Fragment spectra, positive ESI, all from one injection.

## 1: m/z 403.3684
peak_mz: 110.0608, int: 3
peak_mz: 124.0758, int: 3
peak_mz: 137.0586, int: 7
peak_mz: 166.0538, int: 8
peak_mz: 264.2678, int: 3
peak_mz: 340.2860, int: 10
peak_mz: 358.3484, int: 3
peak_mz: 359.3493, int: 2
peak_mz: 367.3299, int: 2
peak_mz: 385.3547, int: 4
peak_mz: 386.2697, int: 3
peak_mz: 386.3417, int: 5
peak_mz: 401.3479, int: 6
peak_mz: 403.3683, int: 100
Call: Ion formula probably C26H47N2O+. It comes off at 7.7 min.

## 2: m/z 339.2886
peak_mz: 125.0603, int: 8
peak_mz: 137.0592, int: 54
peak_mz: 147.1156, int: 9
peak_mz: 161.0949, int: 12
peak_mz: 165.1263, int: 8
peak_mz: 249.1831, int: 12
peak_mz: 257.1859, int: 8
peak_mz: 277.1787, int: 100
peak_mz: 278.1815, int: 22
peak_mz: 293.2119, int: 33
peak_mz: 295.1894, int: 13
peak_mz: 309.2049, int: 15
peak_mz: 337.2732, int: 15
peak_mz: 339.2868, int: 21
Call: Ion formula probably C21H39O3+. This ion alone may not settle the call. Much of the strong signal is not assigned to this ion. It comes off at 7.9 min.

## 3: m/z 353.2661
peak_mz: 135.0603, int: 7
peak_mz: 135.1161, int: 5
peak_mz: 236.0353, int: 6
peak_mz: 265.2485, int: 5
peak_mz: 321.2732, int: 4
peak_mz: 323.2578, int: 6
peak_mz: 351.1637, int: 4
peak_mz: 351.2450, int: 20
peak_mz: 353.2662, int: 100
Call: Ion formula probably C19H38NaO4+. A better scan would help confirm this. It comes off at 7.9 min.

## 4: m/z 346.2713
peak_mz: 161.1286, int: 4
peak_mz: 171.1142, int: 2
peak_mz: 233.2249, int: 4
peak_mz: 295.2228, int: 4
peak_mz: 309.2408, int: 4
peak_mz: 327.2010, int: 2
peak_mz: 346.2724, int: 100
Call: The ion is C20H37NNaO2+. This ion alone may not settle the call. It comes off at 8.0 min.

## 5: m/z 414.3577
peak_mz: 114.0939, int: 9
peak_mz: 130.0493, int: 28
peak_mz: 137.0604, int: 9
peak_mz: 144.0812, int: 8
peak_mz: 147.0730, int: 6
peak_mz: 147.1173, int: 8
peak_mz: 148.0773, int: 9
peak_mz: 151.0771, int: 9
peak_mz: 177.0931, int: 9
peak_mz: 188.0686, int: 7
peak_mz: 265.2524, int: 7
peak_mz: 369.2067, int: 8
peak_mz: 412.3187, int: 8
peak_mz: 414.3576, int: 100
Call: Ion formula probably C24H48NO4+. It comes off at 7.9 min.

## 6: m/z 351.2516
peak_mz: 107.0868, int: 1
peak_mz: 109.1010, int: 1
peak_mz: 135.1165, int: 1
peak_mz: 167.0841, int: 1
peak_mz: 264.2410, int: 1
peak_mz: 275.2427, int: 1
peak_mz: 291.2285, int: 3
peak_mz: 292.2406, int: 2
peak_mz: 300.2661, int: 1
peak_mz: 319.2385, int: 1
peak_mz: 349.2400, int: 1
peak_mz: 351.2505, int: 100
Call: Ion formula probably C19H36NaO4+. A better scan would help confirm this. It comes off at 8.0 min.
Candidates for C19H36O4 [M+Na]+, with the chance of each: 3,9-dihexyl-2,4,8,10-tetraoxaspiro[5.5]undecane, CCCCCCC1OCC2(CO1)COC(CCCCCC)OC2 (0.26); something else (0.74)
Peak assignments: 109.1010 C8H13+; 135.1165 C10H15+; 291.2285 C17H32NaO2+ (C2H4O2 lost); 292.2406 C19H32O2+•; 351.2505 C19H36NaO4+ (precursor)

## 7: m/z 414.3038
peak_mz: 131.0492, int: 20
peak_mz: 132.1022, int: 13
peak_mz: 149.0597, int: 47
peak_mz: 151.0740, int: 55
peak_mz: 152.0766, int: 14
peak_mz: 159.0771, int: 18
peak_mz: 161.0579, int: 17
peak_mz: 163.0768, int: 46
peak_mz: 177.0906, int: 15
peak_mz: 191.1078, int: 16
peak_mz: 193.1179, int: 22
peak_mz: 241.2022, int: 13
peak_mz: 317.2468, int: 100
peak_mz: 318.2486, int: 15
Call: Ion formula probably C23H44NO3S+. This ion alone may not settle the call. It comes off at 7.8 min.

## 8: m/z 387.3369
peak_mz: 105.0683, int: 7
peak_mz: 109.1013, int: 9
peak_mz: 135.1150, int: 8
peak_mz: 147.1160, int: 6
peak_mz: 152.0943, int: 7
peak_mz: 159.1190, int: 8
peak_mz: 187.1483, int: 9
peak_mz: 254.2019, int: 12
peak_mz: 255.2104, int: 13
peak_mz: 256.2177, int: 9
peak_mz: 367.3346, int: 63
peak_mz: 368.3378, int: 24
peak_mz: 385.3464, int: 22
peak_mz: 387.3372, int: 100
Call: Low-mass fragments fit 147.1160 C11H15+, 109.1013 C8H13+. It comes off at 7.7 min.

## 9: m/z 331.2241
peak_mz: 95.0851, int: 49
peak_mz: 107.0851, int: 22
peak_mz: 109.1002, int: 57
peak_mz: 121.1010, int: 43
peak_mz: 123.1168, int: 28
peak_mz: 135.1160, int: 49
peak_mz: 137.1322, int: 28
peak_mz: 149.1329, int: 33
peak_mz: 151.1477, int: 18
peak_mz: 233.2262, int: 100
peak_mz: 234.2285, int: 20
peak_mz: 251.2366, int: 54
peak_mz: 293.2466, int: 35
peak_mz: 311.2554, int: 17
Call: Low-mass fragments fit 151.1477 C11H19+, 149.1329 C11H17+, 137.1322 C10H17+, 135.1160 C10H15+, 123.1168 C9H15+, 121.1010 C9H13+, 107.0851 C8H11+, 95.0851 C7H11+. Candidate ion formulas, none certain: C19H32NaO3+ (83% of fragment height). It comes off at 8.1 min.

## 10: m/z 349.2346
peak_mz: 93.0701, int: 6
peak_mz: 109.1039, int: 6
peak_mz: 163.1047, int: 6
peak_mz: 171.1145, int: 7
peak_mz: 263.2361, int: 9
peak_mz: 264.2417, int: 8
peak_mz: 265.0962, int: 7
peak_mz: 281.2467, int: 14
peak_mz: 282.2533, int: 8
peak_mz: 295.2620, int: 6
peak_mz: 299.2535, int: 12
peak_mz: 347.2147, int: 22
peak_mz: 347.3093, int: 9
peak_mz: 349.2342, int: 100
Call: Ion formula probably C19H34NaO4+. This ion alone may not settle the call. It comes off at 7.7 min.

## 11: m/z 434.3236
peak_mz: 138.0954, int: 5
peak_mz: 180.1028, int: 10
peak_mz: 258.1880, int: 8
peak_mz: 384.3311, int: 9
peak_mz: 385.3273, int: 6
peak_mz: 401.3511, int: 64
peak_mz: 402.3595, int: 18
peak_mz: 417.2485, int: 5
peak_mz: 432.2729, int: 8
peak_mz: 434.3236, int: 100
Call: The ion is C24H45NNaO4+. This ion alone may not settle the call. It comes off at 7.7 min.

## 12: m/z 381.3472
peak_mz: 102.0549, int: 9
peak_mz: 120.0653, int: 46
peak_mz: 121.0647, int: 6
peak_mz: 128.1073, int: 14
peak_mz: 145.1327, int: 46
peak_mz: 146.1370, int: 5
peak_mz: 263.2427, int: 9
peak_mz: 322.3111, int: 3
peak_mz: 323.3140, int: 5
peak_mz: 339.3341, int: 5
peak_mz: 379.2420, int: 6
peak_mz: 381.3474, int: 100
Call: Low-mass fragments fit 128.1073 C7H14NO+, 120.0653 C4H10NO3+, 102.0549 C4H8NO2+. It comes off at 8.0 min.

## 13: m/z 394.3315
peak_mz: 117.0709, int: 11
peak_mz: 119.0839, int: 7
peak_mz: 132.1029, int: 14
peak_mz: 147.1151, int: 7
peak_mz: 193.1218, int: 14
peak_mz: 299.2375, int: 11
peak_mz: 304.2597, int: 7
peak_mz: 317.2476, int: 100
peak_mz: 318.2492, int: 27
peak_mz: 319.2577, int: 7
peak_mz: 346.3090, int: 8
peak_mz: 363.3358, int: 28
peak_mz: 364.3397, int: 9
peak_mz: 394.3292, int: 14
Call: Ion formula probably C24H44NO3+. It comes off at 7.7 min.
Peak assignments: 117.0709 C9H9+; 193.1218 C12H17O2+; 299.2375 C21H31O+ (C3H13NO2 lost); 317.2476 C21H33O2+ (C3H11NO lost); 346.3090 C23H40NO+ (CH4O2 lost); 394.3292 C24H44NO3+ (precursor)

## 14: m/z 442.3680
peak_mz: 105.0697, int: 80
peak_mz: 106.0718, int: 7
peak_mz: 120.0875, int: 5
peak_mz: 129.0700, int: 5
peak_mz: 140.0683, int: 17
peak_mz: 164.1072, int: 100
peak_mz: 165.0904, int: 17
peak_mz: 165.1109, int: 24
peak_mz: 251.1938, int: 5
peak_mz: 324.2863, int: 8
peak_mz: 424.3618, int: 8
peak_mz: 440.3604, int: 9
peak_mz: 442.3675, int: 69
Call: Candidate ion formulas, none certain: C29H48NO2+ (50% of fragment height). Top candidate: [M+H]+ of C29H47NO2. Under C29H48NO2+: fragment formulas: 165.0904 C10H13O2+, 164.1072 C10H14NO+, 129.0700 C10H9+, 105.0697 C8H9+. It comes off at 8.2 min.

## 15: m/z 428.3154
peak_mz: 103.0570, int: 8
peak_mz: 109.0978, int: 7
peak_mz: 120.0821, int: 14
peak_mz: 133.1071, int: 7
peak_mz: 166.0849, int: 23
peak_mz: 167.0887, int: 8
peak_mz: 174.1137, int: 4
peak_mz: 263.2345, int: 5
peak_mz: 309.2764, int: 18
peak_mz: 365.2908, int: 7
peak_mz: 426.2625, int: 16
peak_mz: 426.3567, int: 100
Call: The ion is C27H42NO3+. A better scan would help confirm this. It comes off at 7.7 min.

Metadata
Sample origin: Homo sapiens
Mass spectrometer: maXis
Study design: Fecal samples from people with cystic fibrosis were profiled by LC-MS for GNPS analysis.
Material: feces
Clinical group: cystic fibrosis
Study: CF Fecal study
Repository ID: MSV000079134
